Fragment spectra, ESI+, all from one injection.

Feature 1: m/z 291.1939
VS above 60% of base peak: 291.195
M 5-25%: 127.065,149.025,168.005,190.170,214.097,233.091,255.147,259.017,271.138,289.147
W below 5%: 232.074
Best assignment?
Ion formula probably C16H28NaO3+. Another ion of the same compound would help confirm this. tR 368 s.

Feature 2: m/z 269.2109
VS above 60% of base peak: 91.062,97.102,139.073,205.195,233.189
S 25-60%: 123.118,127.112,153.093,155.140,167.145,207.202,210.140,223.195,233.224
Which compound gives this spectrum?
Ion formula probably C16H29O3+. Some main peaks are unassigned, so the spectrum may be mixed. tR 369 s.

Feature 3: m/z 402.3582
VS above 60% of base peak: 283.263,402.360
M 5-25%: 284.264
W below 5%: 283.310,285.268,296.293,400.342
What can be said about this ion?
Tentatively 2-hexadecanoyloxyethyl-bis(2-hydroxyethyl)-methylazanium, CCCCCCCCCCCCCCCC(=O)OCC[N+](C)(CCO)CCO or a related isomer (C23H48NO4, [M]+). Confidence 0.68. tR 369 s.
Candidates, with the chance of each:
  2-hexadecanoyloxyethyl-bis(2-hydroxyethyl)-methylazanium, CCCCCCCCCCCCCCCC(=O)OCC[N+](C)(CCO)CCO as [M]+: 0.68
  2-[2-[2-(methylamino)ethoxy]ethoxy]ethyl hexadecanoate, CCCCCCCCCCCCCCCC(=O)OCCOCCOCCNC as [M+H]+: 0.03
  not listed: 0.29

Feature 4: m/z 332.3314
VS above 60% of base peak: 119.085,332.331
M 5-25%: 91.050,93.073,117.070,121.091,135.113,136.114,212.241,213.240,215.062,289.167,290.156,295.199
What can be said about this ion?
The ion is C23H42N+. tR 376 s.

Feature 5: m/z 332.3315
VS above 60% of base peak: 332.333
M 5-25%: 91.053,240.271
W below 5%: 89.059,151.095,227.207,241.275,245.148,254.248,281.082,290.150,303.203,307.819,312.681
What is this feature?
Tentatively Benzyl-dimethyl-tetradecylammonium, CCCCCCCCCCCCCC[N+](C)(C)Cc1ccccc1 or a related isomer (C23H42N, [M]+). Likely class: Benzene and substituted derivatives. Confidence 0.57. tR 383 s.
Candidates, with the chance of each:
  Benzyl-dimethyl-tetradecylammonium, CCCCCCCCCCCCCC[N+](C)(C)Cc1ccccc1 as [M]+: 0.57
  N-benzylhexadecan-1-amine, CCCCCCCCCCCCCCCCNCc1ccccc1 as [M+H]+: 0.06
  Piptamine(antibiotic), CCCCCCCCCCCCCCCN(C)Cc1ccccc1 as [M+H]+: 0.06
  not listed: 0.31

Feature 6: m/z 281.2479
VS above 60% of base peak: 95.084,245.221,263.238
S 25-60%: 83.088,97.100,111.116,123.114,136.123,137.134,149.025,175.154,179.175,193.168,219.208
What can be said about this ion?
Ion formula probably C18H33O2+. Some main peaks are unassigned, so the spectrum may be mixed. tR 383 s.

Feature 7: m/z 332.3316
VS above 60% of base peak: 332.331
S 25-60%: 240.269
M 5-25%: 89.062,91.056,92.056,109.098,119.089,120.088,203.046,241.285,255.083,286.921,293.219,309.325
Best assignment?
[M]+ of C23H42N: Benzyl-dimethyl-tetradecylammonium, CCCCCCCCCCCCCC[N+](C)(C)Cc1ccccc1, or an isomer much like it. tR 385 s.

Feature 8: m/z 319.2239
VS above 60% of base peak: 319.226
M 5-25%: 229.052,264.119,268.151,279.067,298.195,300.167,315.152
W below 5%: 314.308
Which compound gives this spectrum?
Ion formula probably C18H32NaO3+. Another ion of the same compound would help confirm this. tR 395 s.

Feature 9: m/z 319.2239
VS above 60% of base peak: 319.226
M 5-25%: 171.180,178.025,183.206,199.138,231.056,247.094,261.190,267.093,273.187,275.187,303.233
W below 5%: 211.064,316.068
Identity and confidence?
Ion formula probably C18H32NaO3+. Another ion of the same compound would help confirm this. tR 397 s.

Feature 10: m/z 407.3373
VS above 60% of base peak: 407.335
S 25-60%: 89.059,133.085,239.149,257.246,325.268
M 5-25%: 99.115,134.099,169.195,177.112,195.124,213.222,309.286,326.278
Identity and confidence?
The ion is C22H47O6+. tR 404 s.

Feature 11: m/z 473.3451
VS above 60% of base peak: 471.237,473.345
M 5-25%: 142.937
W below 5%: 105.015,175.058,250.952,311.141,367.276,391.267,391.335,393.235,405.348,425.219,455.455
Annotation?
Ion formula probably C24H50NaO7+. Another ion of the same compound would help confirm this. tR 407 s.

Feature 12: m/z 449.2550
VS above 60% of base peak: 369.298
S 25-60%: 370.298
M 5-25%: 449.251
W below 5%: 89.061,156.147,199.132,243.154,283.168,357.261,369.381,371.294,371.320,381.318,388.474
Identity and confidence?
[M+Na]+ of C20H42O7S; probably 2-[2-(2-tetradecoxyethoxy)ethoxy]ethyl hydrogen sulfate, CCCCCCCCCCCCCCOCCOCCOCCOS(=O)(=O)O or a near isomer. Likely class: Organic sulfuric acids and derivatives. Confidence 0.74. tR 407 s.
Candidates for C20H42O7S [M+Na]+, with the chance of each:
  2-[2-(2-tetradecoxyethoxy)ethoxy]ethyl hydrogen sulfate, CCCCCCCCCCCCCCOCCOCCOCCOS(=O)(=O)O: 0.74
  not listed: 0.26

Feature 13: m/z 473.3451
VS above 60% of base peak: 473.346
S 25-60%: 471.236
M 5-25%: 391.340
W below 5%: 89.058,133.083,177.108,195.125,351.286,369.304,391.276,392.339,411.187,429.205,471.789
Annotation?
Ion formula probably C24H50NaO7+. Another ion of the same compound would help confirm this. tR 408 s.

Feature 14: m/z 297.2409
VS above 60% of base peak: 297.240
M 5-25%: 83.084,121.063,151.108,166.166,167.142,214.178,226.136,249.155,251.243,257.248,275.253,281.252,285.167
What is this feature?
Ion formula probably C18H33O3+. A better scan would help confirm this. tR 408 s.

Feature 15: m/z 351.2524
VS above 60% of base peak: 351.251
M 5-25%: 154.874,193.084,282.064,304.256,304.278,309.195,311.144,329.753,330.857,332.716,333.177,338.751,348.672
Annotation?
Ion formula probably C19H36NaO4+. Another ion of the same compound would help confirm this. tR 411 s.

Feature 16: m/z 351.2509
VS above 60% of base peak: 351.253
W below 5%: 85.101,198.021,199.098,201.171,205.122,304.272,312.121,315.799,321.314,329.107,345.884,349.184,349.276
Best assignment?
The ion is C19H36NaO4+. Another ion of the same compound would help confirm this. tR 412 s.

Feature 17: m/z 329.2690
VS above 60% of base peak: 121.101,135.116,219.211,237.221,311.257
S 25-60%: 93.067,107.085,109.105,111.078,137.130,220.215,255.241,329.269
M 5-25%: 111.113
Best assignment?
Probably MG 16:1, C19H36O4, as [M+H]+. Some main peaks are unassigned, so the spectrum may be mixed. tR 412 s.

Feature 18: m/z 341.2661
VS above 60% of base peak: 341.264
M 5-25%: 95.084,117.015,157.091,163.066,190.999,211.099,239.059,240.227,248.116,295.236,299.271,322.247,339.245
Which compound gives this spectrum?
Ion formula probably C18H38NaO4+. Another ion of the same compound would help confirm this. tR 414 s.

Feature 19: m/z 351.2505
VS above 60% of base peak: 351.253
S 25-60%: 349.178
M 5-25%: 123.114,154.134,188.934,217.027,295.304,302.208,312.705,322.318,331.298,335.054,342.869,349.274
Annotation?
Ion formula probably C19H36NaO4+. Another ion of the same compound would help confirm this. Some main peaks are unassigned, so the spectrum may be mixed. tR 415 s.

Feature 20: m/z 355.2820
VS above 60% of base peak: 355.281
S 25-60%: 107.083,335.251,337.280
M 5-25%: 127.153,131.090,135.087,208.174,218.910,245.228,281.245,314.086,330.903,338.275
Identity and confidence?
The ion is C21H39O4+. A better scan would help confirm this. Some main peaks are unassigned, so the spectrum may be mixed. tR 423 s.

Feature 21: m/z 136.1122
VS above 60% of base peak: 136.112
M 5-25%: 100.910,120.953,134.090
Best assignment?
The ion is C9H14N+. A better scan would help confirm this. tR 424 s.

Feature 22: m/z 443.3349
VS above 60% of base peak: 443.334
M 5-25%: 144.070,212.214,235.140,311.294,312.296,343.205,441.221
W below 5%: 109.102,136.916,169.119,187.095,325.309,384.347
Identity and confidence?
Ion formula probably C23H48NaO6+. Another ion of the same compound would help confirm this. tR 424 s.

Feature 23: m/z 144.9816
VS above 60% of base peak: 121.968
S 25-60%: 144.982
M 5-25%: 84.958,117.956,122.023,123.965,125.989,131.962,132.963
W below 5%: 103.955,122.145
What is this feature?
Likely inorganic or metal-containing ion. Confidence 0.80. tR 425 s.

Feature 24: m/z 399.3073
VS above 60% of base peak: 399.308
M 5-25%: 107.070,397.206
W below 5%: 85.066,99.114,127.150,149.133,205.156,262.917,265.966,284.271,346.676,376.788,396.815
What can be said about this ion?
Ion formula probably C21H44NaO5+. Another ion of the same compound would help confirm this. tR 427 s.

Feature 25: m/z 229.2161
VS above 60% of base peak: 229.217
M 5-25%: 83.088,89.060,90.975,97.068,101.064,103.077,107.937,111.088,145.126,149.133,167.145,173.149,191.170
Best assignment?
Ion formula probably C14H29O2+. A better scan would help confirm this. Some main peaks are unassigned, so the spectrum may be mixed. tR 431 s.

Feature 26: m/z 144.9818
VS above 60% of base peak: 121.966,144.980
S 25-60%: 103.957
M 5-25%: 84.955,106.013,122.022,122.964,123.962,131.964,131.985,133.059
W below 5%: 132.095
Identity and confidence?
Likely inorganic or metal-containing ion. Confidence 0.80. tR 431 s.

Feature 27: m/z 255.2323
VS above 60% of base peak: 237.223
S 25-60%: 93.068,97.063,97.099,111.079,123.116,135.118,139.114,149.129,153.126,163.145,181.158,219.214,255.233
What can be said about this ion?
The ion is C16H31O2+. tR 445 s.

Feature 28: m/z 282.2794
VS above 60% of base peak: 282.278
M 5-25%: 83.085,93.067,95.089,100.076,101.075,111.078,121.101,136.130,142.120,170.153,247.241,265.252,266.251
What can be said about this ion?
The ion is C18H36NO+. tR 447 s.

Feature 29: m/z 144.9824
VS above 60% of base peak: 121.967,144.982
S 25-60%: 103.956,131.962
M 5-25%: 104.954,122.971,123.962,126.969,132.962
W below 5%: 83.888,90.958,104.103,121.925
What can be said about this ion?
Probably not a sample metabolite as such: chromium adduct ion, CrC2H7NO3+. Confidence 0.86. tR 488 s.

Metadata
Species: Homo sapiens
Acquired on: maXis
Extract: ethanol-water (1:1)
Time: 4 months after first collection (Time2)
Material: phone surface swab
Method: maXis Impact, ESI positive
Dataset: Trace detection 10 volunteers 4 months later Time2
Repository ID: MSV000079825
